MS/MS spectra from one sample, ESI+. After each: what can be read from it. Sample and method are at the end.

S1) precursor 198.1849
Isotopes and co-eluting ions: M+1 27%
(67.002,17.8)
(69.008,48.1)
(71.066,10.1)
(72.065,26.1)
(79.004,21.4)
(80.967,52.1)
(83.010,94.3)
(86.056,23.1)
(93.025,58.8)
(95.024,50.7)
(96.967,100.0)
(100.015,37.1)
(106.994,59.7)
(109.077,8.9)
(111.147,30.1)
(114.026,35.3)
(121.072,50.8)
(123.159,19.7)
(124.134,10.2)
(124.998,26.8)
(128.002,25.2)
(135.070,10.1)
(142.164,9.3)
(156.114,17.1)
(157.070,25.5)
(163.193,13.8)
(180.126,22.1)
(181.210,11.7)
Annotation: Unknown. Elutes at 4010 s. Collision energy 35.

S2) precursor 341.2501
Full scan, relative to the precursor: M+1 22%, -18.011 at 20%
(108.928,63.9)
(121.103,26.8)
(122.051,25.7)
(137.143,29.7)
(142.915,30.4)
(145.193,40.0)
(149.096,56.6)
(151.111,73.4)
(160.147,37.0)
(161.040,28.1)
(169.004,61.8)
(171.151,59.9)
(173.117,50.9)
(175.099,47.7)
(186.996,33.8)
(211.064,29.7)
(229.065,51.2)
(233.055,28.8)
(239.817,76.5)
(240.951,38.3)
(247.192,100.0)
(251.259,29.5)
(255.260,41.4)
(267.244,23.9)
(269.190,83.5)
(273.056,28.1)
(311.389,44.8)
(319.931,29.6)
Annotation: Not annotated. Elutes at 4012 s. Collision energy 35.

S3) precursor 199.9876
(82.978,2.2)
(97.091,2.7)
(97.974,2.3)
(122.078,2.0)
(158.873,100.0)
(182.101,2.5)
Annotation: Reads as inorganic or metal-containing ion. (p = 0.80). Elutes at 4035 s. Collision energy 35.

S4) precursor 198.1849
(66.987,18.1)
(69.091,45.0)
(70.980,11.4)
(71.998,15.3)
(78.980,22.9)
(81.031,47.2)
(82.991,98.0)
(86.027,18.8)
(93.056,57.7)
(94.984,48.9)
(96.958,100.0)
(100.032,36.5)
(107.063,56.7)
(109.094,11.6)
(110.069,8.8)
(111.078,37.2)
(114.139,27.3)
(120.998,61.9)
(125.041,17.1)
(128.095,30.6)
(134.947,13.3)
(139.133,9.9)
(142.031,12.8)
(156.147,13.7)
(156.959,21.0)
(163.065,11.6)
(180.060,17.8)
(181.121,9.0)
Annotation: Ion formula probably C12H24NO+. Some main peaks are unassigned, so the spectrum may be mixed. Elutes at 4036 s. Collision energy 35.

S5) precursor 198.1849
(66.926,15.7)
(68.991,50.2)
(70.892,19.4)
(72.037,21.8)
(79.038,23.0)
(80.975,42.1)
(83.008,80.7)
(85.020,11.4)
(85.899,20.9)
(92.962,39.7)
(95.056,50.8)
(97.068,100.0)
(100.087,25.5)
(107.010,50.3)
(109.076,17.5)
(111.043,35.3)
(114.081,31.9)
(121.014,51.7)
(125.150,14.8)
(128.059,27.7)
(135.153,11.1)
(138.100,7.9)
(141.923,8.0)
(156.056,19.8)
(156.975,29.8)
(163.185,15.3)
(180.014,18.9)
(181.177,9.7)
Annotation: Ion formula probably C12H24NO+. Some main peaks are unassigned, so the spectrum may be mixed. Elutes at 4038 s. Collision energy 35.

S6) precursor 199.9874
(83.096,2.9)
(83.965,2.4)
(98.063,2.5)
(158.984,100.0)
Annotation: Reads as inorganic or metal-containing ion. This scan alone may not settle the call. (p = 0.78) The spectrum may be mixed. Elutes at 4046 s. Collision energy 35.

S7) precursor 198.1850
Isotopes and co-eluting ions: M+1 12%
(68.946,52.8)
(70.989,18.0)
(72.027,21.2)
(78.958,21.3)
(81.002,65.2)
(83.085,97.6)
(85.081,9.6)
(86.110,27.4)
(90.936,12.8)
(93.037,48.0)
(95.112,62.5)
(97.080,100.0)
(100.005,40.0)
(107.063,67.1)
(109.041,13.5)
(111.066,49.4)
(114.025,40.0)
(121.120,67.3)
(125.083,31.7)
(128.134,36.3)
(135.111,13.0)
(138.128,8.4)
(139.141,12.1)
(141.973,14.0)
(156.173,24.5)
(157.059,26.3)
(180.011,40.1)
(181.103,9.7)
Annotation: Ion formula probably C12H24NO+. Some main peaks are unassigned, so the spectrum may be mixed. Elutes at 4065 s. Collision energy 35.

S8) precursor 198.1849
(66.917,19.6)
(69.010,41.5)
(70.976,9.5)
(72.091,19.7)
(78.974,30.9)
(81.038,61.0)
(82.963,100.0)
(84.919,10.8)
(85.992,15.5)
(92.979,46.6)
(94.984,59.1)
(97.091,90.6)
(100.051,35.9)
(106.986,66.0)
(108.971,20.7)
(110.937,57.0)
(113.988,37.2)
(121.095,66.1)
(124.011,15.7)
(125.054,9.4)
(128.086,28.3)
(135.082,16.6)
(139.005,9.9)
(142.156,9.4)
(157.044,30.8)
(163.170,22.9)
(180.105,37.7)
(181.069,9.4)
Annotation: Unassigned. The spectrum may be mixed. Elutes at 4090 s. Collision energy 35.

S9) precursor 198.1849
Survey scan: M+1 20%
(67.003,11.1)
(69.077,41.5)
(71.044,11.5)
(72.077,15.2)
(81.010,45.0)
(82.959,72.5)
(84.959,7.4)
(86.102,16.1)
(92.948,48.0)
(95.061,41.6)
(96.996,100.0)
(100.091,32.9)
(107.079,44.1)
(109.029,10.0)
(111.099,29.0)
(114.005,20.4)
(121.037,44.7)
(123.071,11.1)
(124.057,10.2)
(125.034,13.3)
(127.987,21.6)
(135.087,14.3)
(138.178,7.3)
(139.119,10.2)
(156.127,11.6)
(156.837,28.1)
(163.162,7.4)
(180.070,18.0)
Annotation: Ion formula probably C12H24NO+. Some main peaks are unassigned, so the spectrum may be mixed. Elutes at 4092 s. Collision energy 35.

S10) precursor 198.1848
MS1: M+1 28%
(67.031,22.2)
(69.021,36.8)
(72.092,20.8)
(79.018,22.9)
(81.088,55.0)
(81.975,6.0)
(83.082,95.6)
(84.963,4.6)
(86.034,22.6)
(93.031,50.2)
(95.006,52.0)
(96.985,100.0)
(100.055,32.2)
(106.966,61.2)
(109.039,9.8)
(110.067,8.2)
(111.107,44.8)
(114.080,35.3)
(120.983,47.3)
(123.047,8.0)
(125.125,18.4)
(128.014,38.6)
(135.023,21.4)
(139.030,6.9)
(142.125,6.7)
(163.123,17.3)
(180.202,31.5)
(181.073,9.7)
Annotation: Ion formula probably C12H24NO+. Some main peaks are unassigned, so the spectrum may be mixed. Elutes at 4114 s. Collision energy 35.

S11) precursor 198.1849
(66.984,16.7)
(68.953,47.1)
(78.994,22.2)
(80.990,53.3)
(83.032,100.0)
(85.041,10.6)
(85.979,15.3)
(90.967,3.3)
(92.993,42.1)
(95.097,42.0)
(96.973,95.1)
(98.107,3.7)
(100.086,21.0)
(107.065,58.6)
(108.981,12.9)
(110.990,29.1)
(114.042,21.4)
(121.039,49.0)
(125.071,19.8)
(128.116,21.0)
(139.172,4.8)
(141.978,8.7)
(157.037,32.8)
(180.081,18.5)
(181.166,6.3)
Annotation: Ion formula probably C12H24NO+. Some main peaks are unassigned, so the spectrum may be mixed. Elutes at 4118 s. Collision energy 35.

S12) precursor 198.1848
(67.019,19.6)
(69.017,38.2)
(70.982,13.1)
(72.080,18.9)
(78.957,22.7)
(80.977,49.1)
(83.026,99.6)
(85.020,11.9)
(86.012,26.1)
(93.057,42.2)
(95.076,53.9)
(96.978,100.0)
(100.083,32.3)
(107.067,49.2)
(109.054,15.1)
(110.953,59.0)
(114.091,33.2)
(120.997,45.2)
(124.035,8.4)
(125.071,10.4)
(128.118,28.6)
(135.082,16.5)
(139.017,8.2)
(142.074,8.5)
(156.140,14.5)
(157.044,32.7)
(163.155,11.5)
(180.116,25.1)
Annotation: By mass alone: 128.118 C6H14N3+. Elutes at 4140 s. Collision energy 35.

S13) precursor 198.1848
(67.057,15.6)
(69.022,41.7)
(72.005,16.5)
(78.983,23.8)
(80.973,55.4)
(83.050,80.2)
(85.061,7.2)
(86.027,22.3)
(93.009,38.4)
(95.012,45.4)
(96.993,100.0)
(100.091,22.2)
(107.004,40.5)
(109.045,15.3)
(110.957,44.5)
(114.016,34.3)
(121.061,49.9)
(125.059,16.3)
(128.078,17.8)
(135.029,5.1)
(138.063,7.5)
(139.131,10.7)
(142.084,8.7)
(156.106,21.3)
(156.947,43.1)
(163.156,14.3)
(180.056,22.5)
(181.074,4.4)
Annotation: Ion formula probably C12H24NO+. Some main peaks are unassigned, so the spectrum may be mixed. Elutes at 4169 s. Collision energy 35.

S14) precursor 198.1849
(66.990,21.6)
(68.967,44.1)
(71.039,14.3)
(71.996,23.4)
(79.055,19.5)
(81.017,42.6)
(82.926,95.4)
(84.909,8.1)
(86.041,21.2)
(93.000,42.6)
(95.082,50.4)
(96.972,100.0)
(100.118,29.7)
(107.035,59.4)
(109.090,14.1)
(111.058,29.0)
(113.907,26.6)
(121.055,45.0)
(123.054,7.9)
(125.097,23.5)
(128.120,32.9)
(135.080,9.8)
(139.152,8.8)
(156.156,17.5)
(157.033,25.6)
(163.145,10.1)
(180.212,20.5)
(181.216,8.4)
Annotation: Ion formula probably C12H24NO+. Some main peaks are unassigned, so the spectrum may be mixed. Elutes at 4171 s. Collision energy 35.

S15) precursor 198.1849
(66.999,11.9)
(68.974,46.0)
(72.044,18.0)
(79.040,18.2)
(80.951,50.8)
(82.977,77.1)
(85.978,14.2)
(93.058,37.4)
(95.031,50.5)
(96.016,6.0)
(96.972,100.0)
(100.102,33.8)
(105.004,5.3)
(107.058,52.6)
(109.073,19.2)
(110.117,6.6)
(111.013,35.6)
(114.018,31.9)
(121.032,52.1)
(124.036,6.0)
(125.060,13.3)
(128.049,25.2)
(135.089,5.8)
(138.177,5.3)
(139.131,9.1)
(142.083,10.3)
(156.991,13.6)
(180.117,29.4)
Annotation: By mass alone: 72.044 C3H6NO+. The spectrum may be mixed. Elutes at 4195 s. Collision energy 35.

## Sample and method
Instrument: LTQ-FT (Thermo Fisher Scientific)
Sample metadata: blank or medium control
Study: LC-MS analysis of parsley
